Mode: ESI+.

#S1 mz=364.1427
122.0268 : 100 <C3H8NO2S+>
70.0651 : 83 <C4H8N+>
229.0888 : 73 <C11H17O3S+>
364.1418 : 71 <C15H26NO7S+ precursor>
72.0807 : 61 <C4H10N+>
120.0807 : 52 <C8H10N+>
328.1208 : 45 <C15H22NO5S+ (loss of 2 H2O)>
225.1118 : 42 <C12H17O4+>
76.0214 : 36 <C2H6NS+>
282.1152 : 32 <C14H20NO3S+ (loss of CH6O4)>
86.0962 : 27 <C5H12N+>
202.0167 : 26 <C7H8NO4S+>
109.0283 : 26 <C6H5O2+>
55.0544 : 21 <C4H7+>
161.0959 : 21 <C11H13O+>
133.1012 : 20 <C10H13+>
189.0907 : 17 <C12H13O2+>
156.0112 : 16 <C6H6NO2S+>
300.1251 : 15 <C14H22NO4S+ (loss of CH2O2 + H2O)>
105.0005 : 14 <C3H5O2S+>
71.0684 : 13
83.0855 : 13 <C6H11+>
Ion C15H26NO7S+, likely [M+H]+ of C15H25NO7S; structure open. This scan alone may not settle the call. Retention time: 243 s.
Possible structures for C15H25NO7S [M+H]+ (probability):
- NC(CSC(CC(=O)CCCCCCCC(=O)O)C(=O)O)C(=O)O (in silico) (0.12)
- something else (0.88)

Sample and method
Species: Mus musculus
Instrument: Q Exactive
Dataset: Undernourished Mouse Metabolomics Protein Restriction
